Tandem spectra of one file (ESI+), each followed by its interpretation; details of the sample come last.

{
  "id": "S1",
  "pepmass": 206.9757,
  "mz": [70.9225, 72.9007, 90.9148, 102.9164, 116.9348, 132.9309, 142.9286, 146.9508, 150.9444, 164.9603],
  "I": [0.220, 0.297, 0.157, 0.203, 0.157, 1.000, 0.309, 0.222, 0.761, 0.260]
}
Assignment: Likely inorganic or metal-containing ion. tR 2.1 min.

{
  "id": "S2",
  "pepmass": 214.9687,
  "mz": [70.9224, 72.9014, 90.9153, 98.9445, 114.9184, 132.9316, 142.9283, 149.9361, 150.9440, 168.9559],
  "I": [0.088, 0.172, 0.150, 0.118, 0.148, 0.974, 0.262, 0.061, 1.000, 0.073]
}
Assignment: Likely inorganic or metal-containing ion. tR 4.0 min.

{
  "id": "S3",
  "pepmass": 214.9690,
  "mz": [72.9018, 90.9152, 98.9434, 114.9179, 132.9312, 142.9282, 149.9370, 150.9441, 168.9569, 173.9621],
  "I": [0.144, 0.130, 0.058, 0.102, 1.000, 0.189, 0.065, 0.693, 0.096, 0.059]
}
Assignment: Likely inorganic or metal-containing ion. tR 3.4 min.

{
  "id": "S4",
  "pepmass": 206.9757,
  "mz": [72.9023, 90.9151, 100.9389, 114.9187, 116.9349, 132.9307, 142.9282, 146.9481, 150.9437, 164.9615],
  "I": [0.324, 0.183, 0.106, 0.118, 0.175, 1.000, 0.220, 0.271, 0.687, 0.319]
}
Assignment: Likely inorganic or metal-containing ion. tR 2.6 min.

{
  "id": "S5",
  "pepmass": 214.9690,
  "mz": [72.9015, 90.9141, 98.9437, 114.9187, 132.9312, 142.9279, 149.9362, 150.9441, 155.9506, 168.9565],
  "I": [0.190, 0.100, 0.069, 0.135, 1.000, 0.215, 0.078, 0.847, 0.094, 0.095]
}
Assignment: Likely inorganic or metal-containing ion. tR 2.6 min.

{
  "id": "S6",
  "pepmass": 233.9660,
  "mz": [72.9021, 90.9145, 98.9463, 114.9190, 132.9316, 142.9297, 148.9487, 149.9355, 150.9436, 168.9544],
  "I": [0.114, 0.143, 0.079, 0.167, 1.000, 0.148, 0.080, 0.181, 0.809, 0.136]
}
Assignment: Likely inorganic or metal-containing ion. tR 1.7 min.

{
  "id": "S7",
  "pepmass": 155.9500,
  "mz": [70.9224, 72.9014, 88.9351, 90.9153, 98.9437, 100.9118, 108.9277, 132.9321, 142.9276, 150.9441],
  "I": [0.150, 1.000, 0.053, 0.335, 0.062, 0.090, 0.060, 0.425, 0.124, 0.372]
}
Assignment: Likely inorganic or metal-containing ion. tR 1.9 min.

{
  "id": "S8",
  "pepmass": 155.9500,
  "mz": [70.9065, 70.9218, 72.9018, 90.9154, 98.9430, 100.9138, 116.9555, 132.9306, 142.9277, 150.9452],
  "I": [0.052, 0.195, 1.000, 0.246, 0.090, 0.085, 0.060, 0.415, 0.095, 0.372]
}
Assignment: Likely inorganic or metal-containing ion. tR 3.0 min.

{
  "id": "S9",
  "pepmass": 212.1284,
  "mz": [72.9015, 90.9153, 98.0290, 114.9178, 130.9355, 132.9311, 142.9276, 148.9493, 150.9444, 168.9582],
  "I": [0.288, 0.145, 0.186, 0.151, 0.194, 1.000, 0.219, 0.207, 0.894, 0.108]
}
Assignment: Likely inorganic or metal-containing ion. tR 2.9 min.

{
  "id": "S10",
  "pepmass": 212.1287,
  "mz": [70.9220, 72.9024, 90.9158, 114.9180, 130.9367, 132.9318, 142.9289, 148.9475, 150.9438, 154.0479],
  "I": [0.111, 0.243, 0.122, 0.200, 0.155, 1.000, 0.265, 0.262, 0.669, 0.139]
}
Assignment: Likely inorganic or metal-containing ion. tR 1.7 min.

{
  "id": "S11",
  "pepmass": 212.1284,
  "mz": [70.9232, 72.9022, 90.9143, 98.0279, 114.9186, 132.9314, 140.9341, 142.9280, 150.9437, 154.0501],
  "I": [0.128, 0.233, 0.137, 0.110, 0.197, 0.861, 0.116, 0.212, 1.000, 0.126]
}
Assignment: Likely inorganic or metal-containing ion. tR 3.6 min.

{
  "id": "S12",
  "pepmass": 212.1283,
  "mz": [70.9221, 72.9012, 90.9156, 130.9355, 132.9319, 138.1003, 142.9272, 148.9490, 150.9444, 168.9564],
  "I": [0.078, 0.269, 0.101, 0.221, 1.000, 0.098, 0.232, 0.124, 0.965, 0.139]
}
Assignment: Likely inorganic or metal-containing ion. tR 2.4 min.

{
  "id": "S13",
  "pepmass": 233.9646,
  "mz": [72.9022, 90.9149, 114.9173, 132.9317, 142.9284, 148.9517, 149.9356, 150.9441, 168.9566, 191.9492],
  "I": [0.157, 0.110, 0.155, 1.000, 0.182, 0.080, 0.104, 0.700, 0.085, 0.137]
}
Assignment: Likely inorganic or metal-containing ion. tR 5.5 min.

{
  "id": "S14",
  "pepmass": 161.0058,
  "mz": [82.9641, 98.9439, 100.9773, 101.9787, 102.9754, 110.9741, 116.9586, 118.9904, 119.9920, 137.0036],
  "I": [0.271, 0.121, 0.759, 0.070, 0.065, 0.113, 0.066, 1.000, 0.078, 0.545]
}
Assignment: Likely inorganic or metal-containing ion. A better scan would help confirm this. tR 8.2 min.

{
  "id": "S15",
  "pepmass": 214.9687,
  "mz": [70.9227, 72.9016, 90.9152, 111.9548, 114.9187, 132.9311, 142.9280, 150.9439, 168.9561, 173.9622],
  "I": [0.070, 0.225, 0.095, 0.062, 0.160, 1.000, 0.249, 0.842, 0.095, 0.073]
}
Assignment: Likely inorganic or metal-containing ion. tR 1.5 min.

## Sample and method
Instrument: impact HD
Study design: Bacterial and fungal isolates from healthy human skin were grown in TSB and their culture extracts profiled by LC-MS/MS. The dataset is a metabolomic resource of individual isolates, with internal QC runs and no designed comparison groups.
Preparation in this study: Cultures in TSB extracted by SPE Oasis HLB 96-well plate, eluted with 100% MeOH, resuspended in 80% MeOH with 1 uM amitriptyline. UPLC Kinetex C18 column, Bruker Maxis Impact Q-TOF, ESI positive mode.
Run type: pooled QC
Project: Human Skin Microbiome Isolates
Tags: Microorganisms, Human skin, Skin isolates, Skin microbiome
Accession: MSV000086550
